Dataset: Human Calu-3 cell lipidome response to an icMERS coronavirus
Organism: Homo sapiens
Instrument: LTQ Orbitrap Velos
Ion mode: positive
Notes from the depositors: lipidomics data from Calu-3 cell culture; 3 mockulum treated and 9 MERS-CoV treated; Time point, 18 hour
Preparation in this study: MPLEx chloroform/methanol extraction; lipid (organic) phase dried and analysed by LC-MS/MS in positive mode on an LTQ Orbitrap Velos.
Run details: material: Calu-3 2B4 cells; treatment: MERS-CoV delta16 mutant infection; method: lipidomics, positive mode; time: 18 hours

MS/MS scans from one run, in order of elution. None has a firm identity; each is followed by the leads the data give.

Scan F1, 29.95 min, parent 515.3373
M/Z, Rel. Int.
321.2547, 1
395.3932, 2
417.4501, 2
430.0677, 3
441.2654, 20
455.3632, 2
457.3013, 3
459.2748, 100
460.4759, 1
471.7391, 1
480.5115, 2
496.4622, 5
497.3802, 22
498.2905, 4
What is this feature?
Candidate ion formulas, none certain: C31H48ClN2O2+ (47% of fragment height).

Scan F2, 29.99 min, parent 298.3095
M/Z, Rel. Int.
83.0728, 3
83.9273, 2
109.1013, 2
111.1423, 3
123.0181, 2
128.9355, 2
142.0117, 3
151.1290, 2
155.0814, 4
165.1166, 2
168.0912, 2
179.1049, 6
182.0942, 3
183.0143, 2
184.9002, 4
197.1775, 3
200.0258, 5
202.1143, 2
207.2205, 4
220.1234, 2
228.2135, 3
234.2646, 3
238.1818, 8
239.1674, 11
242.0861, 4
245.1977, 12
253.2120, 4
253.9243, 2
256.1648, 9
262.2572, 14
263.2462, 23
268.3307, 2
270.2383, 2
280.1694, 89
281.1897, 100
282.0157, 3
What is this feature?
Tentative composition C19H40NO+. A better scan would help confirm this. Some main peaks are unassigned, so the spectrum may be mixed.

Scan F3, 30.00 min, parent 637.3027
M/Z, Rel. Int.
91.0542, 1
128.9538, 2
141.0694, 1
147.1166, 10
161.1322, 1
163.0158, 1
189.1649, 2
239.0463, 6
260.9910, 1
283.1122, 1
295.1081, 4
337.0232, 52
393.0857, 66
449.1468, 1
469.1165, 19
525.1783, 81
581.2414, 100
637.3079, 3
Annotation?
Tentative composition C33H51O8P2+. Confidence 0.58.
Peak assignments: m/z 147.1166 C11H15+; m/z 239.0463 C11H12O4P+; m/z 337.0232 C11H15O8P2+; m/z 393.0857 C15H23O8P2+; m/z 469.1165 C21H27O8P2+ loss of C12H24; m/z 525.1783 C25H35O8P2+ loss of C8H16; m/z 581.2414 C29H43O8P2+ loss of C4H8; m/z 637.3079 C33H51O8P2+ (precursor)
Candidates for C33H50O8P2 [M+H]+, with the chance of each: CC(C)(C)c1ccc(OP2(=O)OCC3(CO2)COP(=O)(Oc2ccc(C(C)(C)C)cc2C(C)(C)C)OC3)c(C(C)(C)C)c1, p=28%; none of these, p=72%

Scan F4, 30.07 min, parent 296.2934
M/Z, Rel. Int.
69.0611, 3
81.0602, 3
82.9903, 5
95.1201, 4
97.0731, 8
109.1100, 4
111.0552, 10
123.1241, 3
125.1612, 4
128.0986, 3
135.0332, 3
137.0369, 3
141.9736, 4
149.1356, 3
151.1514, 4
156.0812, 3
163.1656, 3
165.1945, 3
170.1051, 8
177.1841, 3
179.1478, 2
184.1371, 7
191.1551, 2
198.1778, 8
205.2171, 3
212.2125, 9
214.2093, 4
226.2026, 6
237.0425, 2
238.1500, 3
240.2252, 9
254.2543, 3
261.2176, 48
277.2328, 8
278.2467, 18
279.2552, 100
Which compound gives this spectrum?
Tentative composition C19H38NO+.

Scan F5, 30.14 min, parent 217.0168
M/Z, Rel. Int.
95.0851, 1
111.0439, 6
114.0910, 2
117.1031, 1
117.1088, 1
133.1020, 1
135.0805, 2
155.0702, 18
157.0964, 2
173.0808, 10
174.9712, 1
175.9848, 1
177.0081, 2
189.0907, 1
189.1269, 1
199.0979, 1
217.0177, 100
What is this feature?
Fragments with one fitting formula: 111.0439 C6H7O2+.

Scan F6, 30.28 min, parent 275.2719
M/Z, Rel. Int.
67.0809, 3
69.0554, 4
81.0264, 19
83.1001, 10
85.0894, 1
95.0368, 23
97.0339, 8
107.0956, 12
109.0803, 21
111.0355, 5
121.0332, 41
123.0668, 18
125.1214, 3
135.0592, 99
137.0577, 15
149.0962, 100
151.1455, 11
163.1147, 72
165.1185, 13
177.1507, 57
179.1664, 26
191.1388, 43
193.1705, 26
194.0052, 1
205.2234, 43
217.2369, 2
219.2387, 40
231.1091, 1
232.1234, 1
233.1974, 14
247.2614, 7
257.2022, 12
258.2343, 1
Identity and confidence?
The ion is C20H35+. A better scan would help confirm this. Some main peaks are unassigned, so the spectrum may be mixed.

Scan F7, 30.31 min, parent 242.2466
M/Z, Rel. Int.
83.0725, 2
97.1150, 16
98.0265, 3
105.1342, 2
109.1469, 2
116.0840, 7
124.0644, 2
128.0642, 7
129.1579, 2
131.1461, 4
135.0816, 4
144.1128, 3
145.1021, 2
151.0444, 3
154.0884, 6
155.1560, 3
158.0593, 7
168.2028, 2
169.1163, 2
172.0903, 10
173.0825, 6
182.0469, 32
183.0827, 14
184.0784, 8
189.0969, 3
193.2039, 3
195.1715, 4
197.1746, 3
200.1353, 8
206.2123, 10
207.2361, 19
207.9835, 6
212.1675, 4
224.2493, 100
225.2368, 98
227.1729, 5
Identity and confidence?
Tentative composition C15H32NO+. Some main peaks are unassigned, so the spectrum may be mixed.

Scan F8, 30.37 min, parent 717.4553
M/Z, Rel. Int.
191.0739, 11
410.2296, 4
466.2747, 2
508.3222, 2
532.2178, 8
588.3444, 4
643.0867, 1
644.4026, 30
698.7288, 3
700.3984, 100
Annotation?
Tentative composition C42H61N4O6+. A better scan would help confirm this. Some main peaks are unassigned, so the spectrum may be mixed.

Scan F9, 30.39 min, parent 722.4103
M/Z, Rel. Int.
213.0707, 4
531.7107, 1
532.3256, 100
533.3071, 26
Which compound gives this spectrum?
[M+Na]+ of C42H57N3O6; best candidate, uncertain: Antioxidant TH-1790, Cc1cc(C(C)(C)C)c(O)c(C)c1Cn1c(=O)n(Cc2c(C)cc(C(C)(C)C)c(O)c2C)c(=O)n(Cc2c(C)cc(C(C)(C)C)c(O)c2C)c1=O. Likely class: Benzene and substituted derivatives. A better scan would help confirm this. Confidence 0.52.
Peak assignments: m/z 532.3256 C31H45N2NaO4+•
Candidates for C42H57N3O6 [M+Na]+, with the chance of each: Antioxidant TH-1790, Cc1cc(C(C)(C)C)c(O)c(C)c1Cn1c(=O)n(Cc2c(C)cc(C(C)(C)C)c(O)c2C)c(=O)n(Cc2c(C)cc(C(C)(C)C)c(O)c2C)c1=O, p=52%; CCc1cc(Cn2c(=O)n(Cc3cc(CC)c(O)c(C(C)(C)C)c3)c(=O)n(Cc3cc(CC)c(O)c(C(C)(C)C)c3)c2=O)cc(C(C)(C)C)c1O, p=3%; CC(C)c1cc(Cn2c(=O)n(Cc3cc(C(C)C)c(O)c(C(C)C)c3)c(=O)n(Cc3cc(C(C)C)c(O)c(C(C)C)c3)c2=O)cc(C(C)C)c1O, p=3%; none of these, p=42%

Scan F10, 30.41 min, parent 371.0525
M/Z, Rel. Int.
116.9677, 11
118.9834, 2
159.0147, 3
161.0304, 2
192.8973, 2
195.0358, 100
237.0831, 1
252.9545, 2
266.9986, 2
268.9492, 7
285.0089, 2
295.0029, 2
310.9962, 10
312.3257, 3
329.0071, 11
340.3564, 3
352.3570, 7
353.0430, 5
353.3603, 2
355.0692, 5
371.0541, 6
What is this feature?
Likely metal adduct ion. A better scan would help confirm this. Confidence 0.76.

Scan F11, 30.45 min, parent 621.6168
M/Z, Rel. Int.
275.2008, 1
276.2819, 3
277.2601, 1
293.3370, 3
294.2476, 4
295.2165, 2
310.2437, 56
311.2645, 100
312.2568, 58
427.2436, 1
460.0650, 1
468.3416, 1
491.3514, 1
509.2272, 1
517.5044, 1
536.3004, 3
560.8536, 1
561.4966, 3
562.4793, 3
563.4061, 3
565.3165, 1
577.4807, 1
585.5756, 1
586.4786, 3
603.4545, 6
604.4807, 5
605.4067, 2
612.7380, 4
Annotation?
Tentative composition C40H79N2O2+. The selected precursor is its M+2 isotope peak.

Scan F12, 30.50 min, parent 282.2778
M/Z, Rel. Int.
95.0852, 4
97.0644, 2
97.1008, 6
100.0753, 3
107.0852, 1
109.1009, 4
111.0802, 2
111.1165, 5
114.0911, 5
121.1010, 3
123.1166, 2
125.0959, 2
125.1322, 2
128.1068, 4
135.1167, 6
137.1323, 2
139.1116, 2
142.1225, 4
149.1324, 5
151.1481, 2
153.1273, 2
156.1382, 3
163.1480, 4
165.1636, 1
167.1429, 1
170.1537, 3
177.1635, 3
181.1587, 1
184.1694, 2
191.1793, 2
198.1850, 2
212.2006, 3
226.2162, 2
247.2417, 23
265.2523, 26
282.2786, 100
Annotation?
A weak lead: FA 18:1 amide, C18H35NO, [M+H]+. Confidence 0.61.
Peak assignments: m/z 95.0852 C7H11+ loss of C11H25NO; m/z 97.0644 C6H9O+ loss of C12H27N; m/z 97.1008 C7H13+ loss of C11H23NO; m/z 100.0753 C5H10NO+ loss of C13H26; m/z 107.0852 C8H11+ loss of C10H25NO; m/z 109.1009 C8H13+ loss of C10H23NO; m/z 111.0802 C7H11O+ loss of C11H25N; m/z 111.1165 C8H15+ loss of C10H21NO; m/z 114.0911 C6H12NO+ loss of C12H24; m/z 121.1010 C9H13+ loss of C9H23NO; m/z 123.1166 C9H15+ loss of C9H21NO; m/z 125.0959 C8H13O+ loss of C10H23N; m/z 125.1322 C9H17+ loss of C9H19NO; m/z 128.1068 C7H14NO+ loss of C11H22; m/z 135.1167 C10H15+ loss of C8H21NO; m/z 137.1323 C10H17+ loss of C8H19NO; m/z 139.1116 C9H15O+ loss of C9H21N; m/z 142.1225 C8H16NO+ loss of C10H20; m/z 149.1324 C11H17+ loss of C7H19NO; m/z 151.1481 C11H19+ loss of C7H17NO; m/z 153.1273 C10H17O+ loss of C8H19N; m/z 156.1382 C9H18NO+ loss of C9H18; m/z 165.1636 C12H21+ loss of C6H15NO; m/z 167.1429 C11H19O+ loss of C7H17N; m/z 170.1537 C10H20NO+ loss of C8H16; m/z 181.1587 C12H21O+ loss of C6H15N; m/z 184.1694 C11H22NO+ loss of C7H14; m/z 198.1850 C12H24NO+ loss of C6H12; m/z 212.2006 C13H26NO+ loss of C5H10; m/z 226.2162 C14H28NO+ loss of C4H8; m/z 247.2417 C18H31+ loss of H2O + NH3; m/z 265.2523 C18H33O+ loss of NH3; m/z 282.2786 C18H36NO+ (precursor)

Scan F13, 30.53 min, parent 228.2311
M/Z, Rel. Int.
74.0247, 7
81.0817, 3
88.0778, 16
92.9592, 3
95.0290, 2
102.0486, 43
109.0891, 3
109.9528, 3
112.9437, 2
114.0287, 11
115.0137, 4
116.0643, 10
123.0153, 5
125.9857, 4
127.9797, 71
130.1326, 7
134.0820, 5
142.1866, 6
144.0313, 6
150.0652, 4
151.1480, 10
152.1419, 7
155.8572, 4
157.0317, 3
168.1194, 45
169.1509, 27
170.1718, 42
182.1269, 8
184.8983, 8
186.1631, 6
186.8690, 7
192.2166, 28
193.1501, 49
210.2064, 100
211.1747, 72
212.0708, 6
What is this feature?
Tentative composition C14H30NO+. A better scan would help confirm this. Some main peaks are unassigned, so the spectrum may be mixed.

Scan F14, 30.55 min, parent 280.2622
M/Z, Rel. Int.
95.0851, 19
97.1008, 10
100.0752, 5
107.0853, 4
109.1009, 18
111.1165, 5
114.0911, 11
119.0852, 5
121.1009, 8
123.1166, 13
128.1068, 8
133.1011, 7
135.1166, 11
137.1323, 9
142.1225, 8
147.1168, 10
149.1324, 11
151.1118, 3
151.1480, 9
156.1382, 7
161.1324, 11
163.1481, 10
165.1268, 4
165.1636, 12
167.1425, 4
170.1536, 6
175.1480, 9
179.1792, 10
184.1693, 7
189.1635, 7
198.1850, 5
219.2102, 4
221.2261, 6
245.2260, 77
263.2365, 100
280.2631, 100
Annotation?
A weak lead: FA 18:2 amide, C18H33NO, [M+H]+. Confidence 0.66.
Peak assignments: m/z 95.0851 C7H11+ loss of C11H23NO; m/z 97.1008 C7H13+ loss of C11H21NO; m/z 100.0752 C5H10NO+ loss of C13H24; m/z 107.0853 C8H11+ loss of C10H23NO; m/z 109.1009 C8H13+ loss of C10H21NO; m/z 111.1165 C8H15+ loss of C10H19NO; m/z 114.0911 C6H12NO+ loss of C12H22; m/z 119.0852 C9H11+ loss of C9H23NO; m/z 121.1009 C9H13+ loss of C9H21NO; m/z 123.1166 C9H15+ loss of C9H19NO; m/z 128.1068 C7H14NO+ loss of C11H20; m/z 133.1011 C10H13+ loss of C8H21NO; m/z 135.1166 C10H15+ loss of C8H19NO; m/z 137.1323 C10H17+ loss of C8H17NO; m/z 142.1225 C8H16NO+ loss of C10H18; m/z 147.1168 C11H15+ loss of C7H19NO; m/z 149.1324 C11H17+ loss of C7H17NO; m/z 151.1480 C11H19+ loss of C7H15NO; m/z 156.1382 C9H18NO+ loss of C9H16; m/z 163.1481 C12H19+ loss of C6H15NO; m/z 165.1636 C12H21+ loss of C6H13NO; m/z 170.1536 C10H20NO+ loss of C8H14; m/z 179.1792 C13H23+ loss of C5H11NO; m/z 184.1693 C11H22NO+ loss of C7H12; m/z 198.1850 C12H24NO+ loss of C6H10; m/z 219.2102 C16H27+ loss of C2H7NO; m/z 221.2261 C16H29+ loss of C2H5NO; m/z 245.2260 C18H29+ loss of H2O + NH3; m/z 263.2365 C18H31O+ loss of NH3; m/z 280.2631 C18H34NO+ (precursor)

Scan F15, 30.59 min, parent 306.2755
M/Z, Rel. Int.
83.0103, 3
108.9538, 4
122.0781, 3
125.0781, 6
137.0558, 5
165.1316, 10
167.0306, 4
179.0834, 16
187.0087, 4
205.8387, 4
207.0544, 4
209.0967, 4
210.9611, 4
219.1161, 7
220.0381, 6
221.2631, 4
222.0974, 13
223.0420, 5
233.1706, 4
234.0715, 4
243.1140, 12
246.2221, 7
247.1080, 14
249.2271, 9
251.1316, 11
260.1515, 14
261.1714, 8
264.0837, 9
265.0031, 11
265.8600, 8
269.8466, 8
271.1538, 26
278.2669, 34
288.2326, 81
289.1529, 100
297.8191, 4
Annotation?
Tentative composition C18H37NNaO+. This ion alone may not settle the call. Some main peaks are unassigned, so the spectrum may be mixed.

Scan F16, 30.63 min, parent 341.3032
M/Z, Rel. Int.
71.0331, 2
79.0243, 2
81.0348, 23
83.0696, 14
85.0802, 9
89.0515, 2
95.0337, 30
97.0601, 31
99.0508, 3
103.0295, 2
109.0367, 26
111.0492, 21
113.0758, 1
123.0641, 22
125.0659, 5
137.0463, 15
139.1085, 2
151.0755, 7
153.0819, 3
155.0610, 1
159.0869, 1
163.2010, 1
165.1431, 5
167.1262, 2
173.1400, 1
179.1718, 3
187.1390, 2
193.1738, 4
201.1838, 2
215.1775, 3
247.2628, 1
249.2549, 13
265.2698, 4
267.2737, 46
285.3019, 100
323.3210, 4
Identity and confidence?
Tentative composition C21H41O3+. A better scan would help confirm this. Some main peaks are unassigned, so the spectrum may be mixed.
